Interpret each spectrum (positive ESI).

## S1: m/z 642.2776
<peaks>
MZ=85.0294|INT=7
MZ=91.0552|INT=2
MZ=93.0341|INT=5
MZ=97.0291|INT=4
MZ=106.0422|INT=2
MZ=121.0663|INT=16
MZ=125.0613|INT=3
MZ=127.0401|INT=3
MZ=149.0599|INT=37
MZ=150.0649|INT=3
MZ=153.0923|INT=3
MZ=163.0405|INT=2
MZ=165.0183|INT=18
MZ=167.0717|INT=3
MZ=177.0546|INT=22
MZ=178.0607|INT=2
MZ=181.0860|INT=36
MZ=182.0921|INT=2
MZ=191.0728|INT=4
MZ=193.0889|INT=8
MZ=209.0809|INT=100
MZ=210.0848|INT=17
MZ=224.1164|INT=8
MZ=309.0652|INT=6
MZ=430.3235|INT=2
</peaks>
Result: Ion C30H44NO14+, likely [M+NH4]+ of C30H40O14; structure open. Estimated probability 0.87. It comes off at 135 s.
Annotated peaks: m/z 85.0294 C4H5O2+; m/z 93.0341 C6H5O+; m/z 149.0599 C9H9O2+; m/z 165.0183 C8H5O4+; m/z 177.0546 C10H9O3+; m/z 181.0860 C10H13O3+; m/z 209.0809 C11H13O4+; m/z 309.0652 C7H17O13+

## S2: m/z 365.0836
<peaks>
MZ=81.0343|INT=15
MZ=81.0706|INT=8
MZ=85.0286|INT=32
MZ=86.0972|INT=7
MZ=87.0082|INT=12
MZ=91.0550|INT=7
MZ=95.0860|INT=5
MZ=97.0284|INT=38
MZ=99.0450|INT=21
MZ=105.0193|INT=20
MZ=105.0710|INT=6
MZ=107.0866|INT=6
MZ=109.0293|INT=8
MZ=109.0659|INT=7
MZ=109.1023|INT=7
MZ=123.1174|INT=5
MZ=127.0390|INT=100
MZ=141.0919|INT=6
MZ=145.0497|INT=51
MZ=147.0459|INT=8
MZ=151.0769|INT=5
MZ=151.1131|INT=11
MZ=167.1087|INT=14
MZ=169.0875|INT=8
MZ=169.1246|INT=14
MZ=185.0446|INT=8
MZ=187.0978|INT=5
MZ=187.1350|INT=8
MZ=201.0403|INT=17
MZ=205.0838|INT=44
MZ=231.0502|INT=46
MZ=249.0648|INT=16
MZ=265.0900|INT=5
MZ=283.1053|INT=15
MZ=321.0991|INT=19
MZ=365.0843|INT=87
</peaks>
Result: Ion C15H18NaO9+, likely [M+Na]+ of C15H18O9; structure open. A better scan would help confirm this. Estimated probability 0.75. It comes off at 136 s.
Candidates for C15H18O9 [M+Na]+, with the chance of each: O=C(O)CC(=O)OCC1OC(Oc2ccccc2)C(O)C(O)C1O 0.37; none of these 0.63
Annotated peaks: m/z 81.0343 C5H5O+; m/z 81.0706 C6H9+; m/z 85.0286 C4H5O2+; m/z 87.0082 C3H3O3+; m/z 91.0550 C7H7+; m/z 95.0860 C7H11+; m/z 97.0284 C5H5O2+; m/z 99.0450 C5H7O2+; m/z 109.0293 C6H5O2+; m/z 123.1174 C9H15+; m/z 127.0390 C6H7O3+; m/z 141.0919 C8H13O2+; m/z 145.0497 C6H9O4+; m/z 185.0446 C8H9O5+; m/z 201.0403 C8H9O6+; m/z 205.0838 C10H14NaO3+; m/z 231.0502 C9H11O7+; m/z 365.0843 C15H18NaO9+ precursor

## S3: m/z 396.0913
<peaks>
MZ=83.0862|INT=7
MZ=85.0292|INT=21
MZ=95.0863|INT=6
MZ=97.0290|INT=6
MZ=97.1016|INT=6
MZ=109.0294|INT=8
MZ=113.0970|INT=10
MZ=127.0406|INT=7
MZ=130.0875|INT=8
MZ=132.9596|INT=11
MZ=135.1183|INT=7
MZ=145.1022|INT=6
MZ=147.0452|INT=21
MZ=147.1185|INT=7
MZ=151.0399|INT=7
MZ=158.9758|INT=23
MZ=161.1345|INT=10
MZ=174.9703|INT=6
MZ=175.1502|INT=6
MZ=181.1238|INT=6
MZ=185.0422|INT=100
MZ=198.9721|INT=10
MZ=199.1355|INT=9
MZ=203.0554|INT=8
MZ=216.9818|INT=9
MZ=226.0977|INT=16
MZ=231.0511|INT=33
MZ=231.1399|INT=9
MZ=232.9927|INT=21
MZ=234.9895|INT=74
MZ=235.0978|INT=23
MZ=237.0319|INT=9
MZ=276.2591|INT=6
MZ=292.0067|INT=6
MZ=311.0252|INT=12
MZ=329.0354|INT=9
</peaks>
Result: [M+Na]+ of C15H19NO10; a weak lead is DIMBOA + O-Hex, COc1ccc2c(c1)OC(OC1OC(CO)C(O)C(O)C1O)C(=O)N2O or something close to it. A better scan would help confirm this. Estimated probability 0.65. It comes off at 130 s.
Candidates for C15H19NO10 [M+Na]+, with the chance of each: DIMBOA + O-Hex, COc1ccc2c(c1)OC(OC1OC(CO)C(O)C(O)C1O)C(=O)N2O 0.65; none of these 0.35
Annotated peaks: m/z 83.0862 C6H11+; m/z 85.0292 C4H5O2+; m/z 95.0863 C7H11+; m/z 97.0290 C5H5O2+; m/z 97.1016 C7H13+; m/z 109.0294 C6H5O2+; m/z 113.0970 C7H13O+; m/z 145.1022 C11H13+; m/z 151.0399 C8H7O3+; m/z 185.0422 C6H10NaO5+; m/z 198.9721 C3H3O10+; m/z 203.0554 C8H11O6+; m/z 226.0977 C13H15NaO2+•; m/z 231.0511 C9H11O7+; m/z 232.9927 C7H5O9+; m/z 235.0978 C13H15O4+; m/z 292.0067 C10H7NNaO8+; m/z 311.0252 C10H10NNaO9+•

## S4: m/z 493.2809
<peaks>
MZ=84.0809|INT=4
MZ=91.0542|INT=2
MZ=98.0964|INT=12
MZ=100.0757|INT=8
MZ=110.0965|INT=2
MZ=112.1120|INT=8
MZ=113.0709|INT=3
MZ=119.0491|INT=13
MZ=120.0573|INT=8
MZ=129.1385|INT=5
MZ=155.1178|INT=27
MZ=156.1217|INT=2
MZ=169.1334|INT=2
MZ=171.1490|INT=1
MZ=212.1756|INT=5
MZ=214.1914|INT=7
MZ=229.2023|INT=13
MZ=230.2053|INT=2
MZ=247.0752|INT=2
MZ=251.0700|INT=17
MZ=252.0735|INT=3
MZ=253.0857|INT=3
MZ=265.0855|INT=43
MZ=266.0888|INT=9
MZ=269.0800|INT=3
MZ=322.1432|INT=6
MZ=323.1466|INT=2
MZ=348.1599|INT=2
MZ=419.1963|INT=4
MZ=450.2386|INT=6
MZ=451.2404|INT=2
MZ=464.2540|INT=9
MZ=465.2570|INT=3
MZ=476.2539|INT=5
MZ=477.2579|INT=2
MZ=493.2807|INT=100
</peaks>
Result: [M+H]+ of C28H36N4O4; a weak lead is O=C1C2c3cc(ccc3OC2c2ccc(O)cc2)C2CC(O)=NCCCN1CCCCNCCCN2 or something close to it. Estimated probability 0.52. It comes off at 131 s.
Candidates for C28H36N4O4 [M+H]+, with the chance of each: O=C1C2c3cc(ccc3OC2c2ccc(O)cc2)C2CC(O)=NCCCN1CCCCNCCCN2 0.35; O=C1CC2NCCCNCCCCN(CCCN1)C(=O)C=Cc1ccc(O)c(c1)Oc1ccc2cc1 0.12; O=C1CC2NCCCNCCCCN(CCCN1)C(=O)C1c3c(cccc32)OC1c1ccc(O)cc1 0.11; O=C1CC2NCCCCNCCCN(CCCN1)C(=O)C1c3cc2ccc3OC1c1ccc(O)cc1 0.06; none of these 0.36
Annotated peaks: m/z 84.0809 C5H10N+; m/z 91.0542 C7H7+; m/z 98.0964 C6H12N+; m/z 100.0757 C5H10NO+; m/z 112.1120 C7H14N+; m/z 113.0709 C5H9N2O+; m/z 119.0491 C8H7O+; m/z 120.0573 C8H8O+•; m/z 129.1385 C7H17N2+; m/z 155.1178 C8H15N2O+; m/z 169.1334 C9H17N2O+; m/z 212.1756 C11H22N3O+; m/z 214.1914 C11H24N3O+; m/z 229.2023 C11H25N4O+; m/z 247.0752 C17H11O2+; m/z 251.0700 C16H11O3+; m/z 253.0857 C16H13O3+; m/z 265.0855 C17H13O3+; m/z 269.0800 C16H13O4+; m/z 322.1432 C20H20NO3+; m/z 348.1599 C22H22NO3+; m/z 419.1963 C25H27N2O4+ (loss of C3H10N2); m/z 450.2386 C26H32N3O4+ (loss of C2H5N); m/z 464.2540 C27H34N3O4+ (loss of CH3N); m/z 476.2539 C28H34N3O4+ (loss of NH3); m/z 493.2807 C28H37N4O4+ precursor

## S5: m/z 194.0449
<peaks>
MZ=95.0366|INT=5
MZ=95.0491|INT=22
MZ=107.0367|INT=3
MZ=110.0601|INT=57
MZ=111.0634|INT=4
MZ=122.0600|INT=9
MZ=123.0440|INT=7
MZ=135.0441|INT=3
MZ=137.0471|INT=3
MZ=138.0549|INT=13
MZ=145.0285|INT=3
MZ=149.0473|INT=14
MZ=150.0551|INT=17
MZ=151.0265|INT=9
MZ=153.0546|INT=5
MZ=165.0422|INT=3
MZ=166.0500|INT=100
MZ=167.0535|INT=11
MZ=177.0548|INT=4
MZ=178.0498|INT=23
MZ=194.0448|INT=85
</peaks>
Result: Composition C9H8NO4+; not identified further. Estimated probability 1.00. It comes off at 123 s.
Candidates, with the chance of each: DIMBOA, COc1ccc2c(c1)OC(O)C(=O)N2O as [M+H-H2O]+ 0.30; COc1ccc2c(c1)N(O)C(=O)C2=O as [M+H]+ 0.05; none of these 0.65
Annotated peaks: m/z 95.0491 C6H7O+ (loss of C3HNO3); m/z 110.0601 C6H8NO+ (loss of C3O3); m/z 122.0600 C7H8NO+ (loss of C2O3); m/z 123.0440 C7H7O2+ (loss of C2HNO2); m/z 138.0549 C7H8NO2+ (loss of C2O2); m/z 149.0473 C8H7NO2+•; m/z 150.0551 C8H8NO2+ (loss of CO2); m/z 166.0500 C8H8NO3+ (loss of CO); m/z 194.0448 C9H8NO4+ precursor

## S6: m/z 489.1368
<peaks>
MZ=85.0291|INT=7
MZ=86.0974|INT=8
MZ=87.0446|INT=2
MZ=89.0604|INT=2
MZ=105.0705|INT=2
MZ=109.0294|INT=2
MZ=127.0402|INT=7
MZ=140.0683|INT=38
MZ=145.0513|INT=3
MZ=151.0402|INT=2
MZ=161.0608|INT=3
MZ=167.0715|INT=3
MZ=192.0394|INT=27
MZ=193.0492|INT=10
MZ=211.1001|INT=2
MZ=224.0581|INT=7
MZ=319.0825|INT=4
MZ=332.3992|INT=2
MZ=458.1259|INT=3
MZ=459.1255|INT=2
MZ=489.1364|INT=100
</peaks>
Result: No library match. No confident formula. Low-mass fragments fit 89.0604 C4H9O2+, 87.0446 C4H7O2+, 86.0974 C5H12N+, 85.0291 C4H5O2+. It comes off at 138 s.

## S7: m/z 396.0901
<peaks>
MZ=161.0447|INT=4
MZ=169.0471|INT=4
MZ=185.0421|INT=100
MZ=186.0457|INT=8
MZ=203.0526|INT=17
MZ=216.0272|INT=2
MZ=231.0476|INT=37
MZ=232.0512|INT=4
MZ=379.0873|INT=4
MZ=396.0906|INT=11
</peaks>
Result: Likely DIMBOA + O-Hex, COc1ccc2c(c1)OC(OC1OC(CO)C(O)C(O)C1O)C(=O)N2O or a close isomer (C15H19NO10, [M+Na]+). Estimated probability 0.86. It comes off at 119 s.
Candidates for C15H19NO10 [M+Na]+, with the chance of each: DIMBOA + O-Hex, COc1ccc2c(c1)OC(OC1OC(CO)C(O)C(O)C1O)C(=O)N2O 0.86; none of these 0.14
Annotated peaks: m/z 161.0447 C6H9O5+; m/z 185.0421 C6H10NaO5+; m/z 203.0526 C6H12NaO6+; m/z 231.0476 C7H12NaO7+; m/z 396.0906 C15H19NNaO10+ precursor

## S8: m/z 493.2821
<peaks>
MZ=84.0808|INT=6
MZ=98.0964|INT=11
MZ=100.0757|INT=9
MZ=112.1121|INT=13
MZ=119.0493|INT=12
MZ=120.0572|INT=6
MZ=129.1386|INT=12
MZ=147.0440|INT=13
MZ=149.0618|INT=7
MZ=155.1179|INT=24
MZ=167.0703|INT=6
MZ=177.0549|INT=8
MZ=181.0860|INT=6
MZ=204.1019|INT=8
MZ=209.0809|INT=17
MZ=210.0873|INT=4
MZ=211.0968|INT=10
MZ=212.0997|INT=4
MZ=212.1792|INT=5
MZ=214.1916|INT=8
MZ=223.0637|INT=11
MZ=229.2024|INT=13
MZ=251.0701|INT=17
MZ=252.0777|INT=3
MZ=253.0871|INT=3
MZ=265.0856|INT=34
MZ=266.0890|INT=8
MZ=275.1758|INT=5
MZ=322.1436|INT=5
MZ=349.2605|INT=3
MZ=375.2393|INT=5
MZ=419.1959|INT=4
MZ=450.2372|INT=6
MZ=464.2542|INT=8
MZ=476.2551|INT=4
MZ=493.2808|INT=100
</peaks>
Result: [M+H]+ of C28H36N4O4; a weak lead is O=C1C2c3cc(ccc3OC2c2ccc(O)cc2)C2CC(O)=NCCCN1CCCCNCCCN2 or something close to it. Estimated probability 0.51. It comes off at 144 s.
Candidates for C28H36N4O4 [M+H]+, with the chance of each: O=C1C2c3cc(ccc3OC2c2ccc(O)cc2)C2CC(O)=NCCCN1CCCCNCCCN2 0.35; O=C1CC2NCCCNCCCCN(CCCN1)C(=O)C=Cc1ccc(O)c(c1)Oc1ccc2cc1 0.12; O=C1CC2NCCCNCCCCN(CCCN1)C(=O)C1c3c(cccc32)OC1c1ccc(O)cc1 0.11; O=C1CC2NCCCCNCCCN(CCCN1)C(=O)C1c3cc2ccc3OC1c1ccc(O)cc1 0.06; none of these 0.36
Annotated peaks: m/z 84.0808 C5H10N+; m/z 98.0964 C6H12N+; m/z 100.0757 C5H10NO+; m/z 112.1121 C7H14N+; m/z 119.0493 C8H7O+; m/z 120.0572 C8H8O+•; m/z 129.1386 C7H17N2+; m/z 147.0440 C9H7O2+; m/z 155.1179 C8H15N2O+; m/z 167.0703 C9H11O3+; m/z 177.0549 C10H9O3+; m/z 181.0860 C10H13O3+; m/z 204.1019 C12H14NO2+; m/z 209.0809 C11H13O4+; m/z 210.0873 C9H12N3O3+; m/z 214.1916 C11H24N3O+; m/z 223.0637 C14H9NO2+•; m/z 229.2024 C11H25N4O+; m/z 251.0701 C16H11O3+; m/z 252.0777 C14H10N3O2+; m/z 253.0871 C16H13O3+; m/z 265.0856 C17H13O3+; m/z 275.1758 C16H23N2O2+; m/z 322.1436 C20H20NO3+; m/z 375.2393 C20H31N4O3+; m/z 419.1959 C25H27N2O4+ (loss of C3H10N2); m/z 450.2372 C26H32N3O4+ (loss of C2H5N); m/z 464.2542 C27H34N3O4+ (loss of CH3N); m/z 476.2551 C28H34N3O4+ (loss of NH3); m/z 493.2808 C28H37N4O4+ precursor

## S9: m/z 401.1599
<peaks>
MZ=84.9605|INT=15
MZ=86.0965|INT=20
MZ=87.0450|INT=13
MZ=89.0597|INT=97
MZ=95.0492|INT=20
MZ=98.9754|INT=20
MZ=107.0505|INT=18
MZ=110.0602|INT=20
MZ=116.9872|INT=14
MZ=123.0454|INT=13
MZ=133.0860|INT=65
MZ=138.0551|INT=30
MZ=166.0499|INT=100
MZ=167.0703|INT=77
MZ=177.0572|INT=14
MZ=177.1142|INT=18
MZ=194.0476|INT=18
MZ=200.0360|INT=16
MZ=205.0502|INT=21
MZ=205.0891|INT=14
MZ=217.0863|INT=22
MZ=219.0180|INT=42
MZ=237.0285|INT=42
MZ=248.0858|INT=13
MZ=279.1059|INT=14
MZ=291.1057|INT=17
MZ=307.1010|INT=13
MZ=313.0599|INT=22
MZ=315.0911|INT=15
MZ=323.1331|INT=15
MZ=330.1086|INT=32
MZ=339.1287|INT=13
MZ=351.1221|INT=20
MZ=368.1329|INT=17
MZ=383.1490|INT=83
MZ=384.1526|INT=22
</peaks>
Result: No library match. No confident formula. Losses from the precursor: H2O to 383.1490. Low-mass fragments fit 110.0602 C6H8NO+, 89.0597 C4H9O2+, 87.0450 C4H7O2+, 86.0965 C5H12N+. It comes off at 130 s.

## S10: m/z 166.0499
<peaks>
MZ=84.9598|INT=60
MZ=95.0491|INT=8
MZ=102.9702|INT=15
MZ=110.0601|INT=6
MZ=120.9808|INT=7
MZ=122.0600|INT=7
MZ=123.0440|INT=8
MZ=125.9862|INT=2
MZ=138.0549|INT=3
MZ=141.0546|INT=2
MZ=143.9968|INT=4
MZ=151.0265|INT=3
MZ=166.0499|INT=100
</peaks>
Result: Composition C8H8NO3+; not identified further. Possibly formed in the source. It comes off at 131 s.

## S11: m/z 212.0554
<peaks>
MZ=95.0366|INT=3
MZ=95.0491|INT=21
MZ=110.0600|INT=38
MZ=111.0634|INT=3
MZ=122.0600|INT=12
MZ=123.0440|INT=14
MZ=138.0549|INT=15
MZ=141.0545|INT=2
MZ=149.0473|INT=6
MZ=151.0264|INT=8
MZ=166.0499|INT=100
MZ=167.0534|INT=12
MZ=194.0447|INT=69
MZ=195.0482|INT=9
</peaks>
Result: [M+H]+ of C9H9NO5, probably DIMBOA, COc1ccc2c(c1)OC(O)C(=O)N2O. Likely class: Benzoxazines. Estimated probability 0.80. It comes off at 128 s.
Candidates for C9H9NO5 [M+H]+, with the chance of each: DIMBOA, COc1ccc2c(c1)OC(O)C(=O)N2O 0.80; none of these 0.20
Annotated peaks: m/z 95.0491 C6H7O+; m/z 110.0600 C6H8NO+; m/z 122.0600 C7H8NO+ (loss of C2H2O4); m/z 123.0440 C7H7O2+ (loss of C2H3NO3); m/z 138.0549 C7H8NO2+ (loss of C2H2O3); m/z 166.0499 C8H8NO3+ (loss of CH2O2); m/z 194.0447 C9H8NO4+ (loss of H2O)

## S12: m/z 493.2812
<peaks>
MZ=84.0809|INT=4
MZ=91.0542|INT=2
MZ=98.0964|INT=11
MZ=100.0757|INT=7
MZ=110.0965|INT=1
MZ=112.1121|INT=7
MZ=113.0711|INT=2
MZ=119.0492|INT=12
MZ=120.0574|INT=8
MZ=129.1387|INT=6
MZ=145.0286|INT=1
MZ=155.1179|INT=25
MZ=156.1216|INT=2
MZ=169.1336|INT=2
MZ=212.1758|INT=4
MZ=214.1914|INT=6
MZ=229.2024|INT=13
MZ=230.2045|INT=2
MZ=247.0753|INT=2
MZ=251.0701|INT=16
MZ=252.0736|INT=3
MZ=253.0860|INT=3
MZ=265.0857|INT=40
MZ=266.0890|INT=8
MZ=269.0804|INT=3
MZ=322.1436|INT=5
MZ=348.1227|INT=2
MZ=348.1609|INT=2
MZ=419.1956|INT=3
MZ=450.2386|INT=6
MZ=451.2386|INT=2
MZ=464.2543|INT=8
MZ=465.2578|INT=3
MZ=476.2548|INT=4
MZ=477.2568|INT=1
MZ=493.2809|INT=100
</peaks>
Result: [M+H]+ of C28H36N4O4; a weak lead is O=C1C2c3cc(ccc3OC2c2ccc(O)cc2)C2CC(O)=NCCCN1CCCCNCCCN2 or something close to it. Likely class: 2-arylbenzofuran flavonoids. Estimated probability 0.52. It comes off at 137 s.
Candidates for C28H36N4O4 [M+H]+, with the chance of each: O=C1C2c3cc(ccc3OC2c2ccc(O)cc2)C2CC(O)=NCCCN1CCCCNCCCN2 0.35; O=C1CC2NCCCNCCCCN(CCCN1)C(=O)C=Cc1ccc(O)c(c1)Oc1ccc2cc1 0.12; O=C1CC2NCCCNCCCCN(CCCN1)C(=O)C1c3c(cccc32)OC1c1ccc(O)cc1 0.11; O=C1CC2NCCCCNCCCN(CCCN1)C(=O)C1c3cc2ccc3OC1c1ccc(O)cc1 0.06; none of these 0.36
Annotated peaks: m/z 84.0809 C5H10N+; m/z 91.0542 C7H7+; m/z 98.0964 C6H12N+; m/z 100.0757 C5H10NO+; m/z 112.1121 C7H14N+; m/z 113.0711 C5H9N2O+; m/z 119.0492 C8H7O+; m/z 120.0574 C8H8O+•; m/z 129.1387 C7H17N2+; m/z 155.1179 C8H15N2O+; m/z 169.1336 C9H17N2O+; m/z 212.1758 C11H22N3O+; m/z 214.1914 C11H24N3O+; m/z 229.2024 C11H25N4O+; m/z 251.0701 C16H11O3+; m/z 253.0860 C16H13O3+; m/z 265.0857 C17H13O3+; m/z 269.0804 C16H13O4+; m/z 322.1436 C20H20NO3+; m/z 348.1609 C22H22NO3+; m/z 419.1956 C25H27N2O4+ (loss of C3H10N2); m/z 450.2386 C26H32N3O4+ (loss of C2H5N); m/z 464.2543 C27H34N3O4+ (loss of CH3N); m/z 476.2548 C28H34N3O4+ (loss of NH3); m/z 493.2809 C28H37N4O4+ precursor

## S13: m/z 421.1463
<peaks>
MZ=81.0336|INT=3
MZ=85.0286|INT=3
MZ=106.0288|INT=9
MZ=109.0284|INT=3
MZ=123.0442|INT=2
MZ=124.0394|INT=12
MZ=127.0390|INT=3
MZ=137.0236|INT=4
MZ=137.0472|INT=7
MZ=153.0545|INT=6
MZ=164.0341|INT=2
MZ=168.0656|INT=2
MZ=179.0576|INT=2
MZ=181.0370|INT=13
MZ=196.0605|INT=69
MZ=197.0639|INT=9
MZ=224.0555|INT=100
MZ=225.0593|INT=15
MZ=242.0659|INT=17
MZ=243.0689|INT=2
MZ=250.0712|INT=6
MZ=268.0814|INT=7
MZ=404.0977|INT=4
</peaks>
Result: Likely COc1ccc2c(c1OC)OC(OC1OC(CO)C(O)C(O)C1O)C(=O)N2O or a close isomer (C16H21NO11, [M+NH4]+). Estimated probability 0.71. It comes off at 126 s.
Candidates for C16H21NO11 [M+NH4]+, with the chance of each: COc1ccc2c(c1OC)OC(OC1OC(CO)C(O)C(O)C1O)C(=O)N2O 0.71; none of these 0.29
Annotated peaks: m/z 106.0288 C6H4NO+; m/z 124.0394 C6H6NO2+; m/z 137.0236 C7H5O3+; m/z 153.0545 C8H9O3+; m/z 181.0370 C8H7NO4+•; m/z 196.0605 C9H10NO4+; m/z 224.0555 C10H10NO5+; m/z 242.0659 C10H12NO6+; m/z 268.0814 C12H14NO6+

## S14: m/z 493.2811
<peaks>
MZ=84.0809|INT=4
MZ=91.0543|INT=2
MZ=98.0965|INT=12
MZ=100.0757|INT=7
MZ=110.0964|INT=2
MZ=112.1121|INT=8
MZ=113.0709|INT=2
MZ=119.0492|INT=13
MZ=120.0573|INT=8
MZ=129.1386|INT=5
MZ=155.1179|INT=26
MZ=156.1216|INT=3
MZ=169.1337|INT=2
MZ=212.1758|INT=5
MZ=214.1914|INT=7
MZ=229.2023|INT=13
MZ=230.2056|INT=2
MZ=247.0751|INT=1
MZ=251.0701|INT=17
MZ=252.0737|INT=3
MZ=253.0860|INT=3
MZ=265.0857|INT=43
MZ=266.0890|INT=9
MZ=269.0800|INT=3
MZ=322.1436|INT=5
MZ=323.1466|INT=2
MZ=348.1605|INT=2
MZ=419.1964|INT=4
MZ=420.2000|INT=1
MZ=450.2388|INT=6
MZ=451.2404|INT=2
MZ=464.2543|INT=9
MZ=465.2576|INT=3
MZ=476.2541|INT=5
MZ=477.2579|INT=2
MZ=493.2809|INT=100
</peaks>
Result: [M+H]+ of C28H36N4O4; a weak lead is O=C1C2c3cc(ccc3OC2c2ccc(O)cc2)C2CC(O)=NCCCN1CCCCNCCCN2 or something close to it. Likely class: 2-arylbenzofuran flavonoids. Estimated probability 0.52. It comes off at 125 s.
Candidates for C28H36N4O4 [M+H]+, with the chance of each: O=C1C2c3cc(ccc3OC2c2ccc(O)cc2)C2CC(O)=NCCCN1CCCCNCCCN2 0.35; O=C1CC2NCCCNCCCCN(CCCN1)C(=O)C=Cc1ccc(O)c(c1)Oc1ccc2cc1 0.12; O=C1CC2NCCCNCCCCN(CCCN1)C(=O)C1c3c(cccc32)OC1c1ccc(O)cc1 0.11; O=C1CC2NCCCCNCCCN(CCCN1)C(=O)C1c3cc2ccc3OC1c1ccc(O)cc1 0.06; none of these 0.36
Annotated peaks: m/z 84.0809 C5H10N+; m/z 91.0543 C7H7+; m/z 98.0965 C6H12N+; m/z 100.0757 C5H10NO+; m/z 112.1121 C7H14N+; m/z 113.0709 C5H9N2O+; m/z 119.0492 C8H7O+; m/z 120.0573 C8H8O+•; m/z 129.1386 C7H17N2+; m/z 155.1179 C8H15N2O+; m/z 169.1337 C9H17N2O+; m/z 212.1758 C11H22N3O+; m/z 214.1914 C11H24N3O+; m/z 229.2023 C11H25N4O+; m/z 251.0701 C16H11O3+; m/z 253.0860 C16H13O3+; m/z 265.0857 C17H13O3+; m/z 269.0800 C16H13O4+; m/z 322.1436 C20H20NO3+; m/z 348.1605 C22H22NO3+; m/z 419.1964 C25H27N2O4+ (loss of C3H10N2); m/z 450.2388 C26H32N3O4+ (loss of C2H5N); m/z 464.2543 C27H34N3O4+ (loss of CH3N); m/z 476.2541 C28H34N3O4+ (loss of NH3); m/z 493.2809 C28H37N4O4+ precursor

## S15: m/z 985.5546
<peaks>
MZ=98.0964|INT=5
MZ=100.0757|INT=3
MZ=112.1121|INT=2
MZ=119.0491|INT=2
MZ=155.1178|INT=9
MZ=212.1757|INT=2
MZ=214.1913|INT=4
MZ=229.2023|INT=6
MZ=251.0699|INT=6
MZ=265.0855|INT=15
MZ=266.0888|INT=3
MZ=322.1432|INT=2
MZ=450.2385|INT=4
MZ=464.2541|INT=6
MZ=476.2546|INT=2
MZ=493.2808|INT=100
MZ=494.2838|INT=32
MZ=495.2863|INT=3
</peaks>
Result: Ion formula probably C56H73N8O8+. Estimated probability 0.62. It comes off at 132 s.
Annotated peaks: m/z 98.0964 C6H12N+; m/z 155.1178 C8H15N2O+; m/z 229.2023 C11H25N4O+; m/z 251.0699 C16H11O3+

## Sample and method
Organism: Zea mays with Bacillus subtilis
Acquired on: Q-Exactive
Study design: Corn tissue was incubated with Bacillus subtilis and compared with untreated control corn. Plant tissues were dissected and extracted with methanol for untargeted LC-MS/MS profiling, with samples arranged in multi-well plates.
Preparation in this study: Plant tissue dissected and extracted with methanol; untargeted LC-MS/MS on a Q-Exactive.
Sample metadata: material: corn plant tissue; extract: methanol; treatment: Bacillus subtilis inoculation
Project: Corn-Bacillus Interaction V
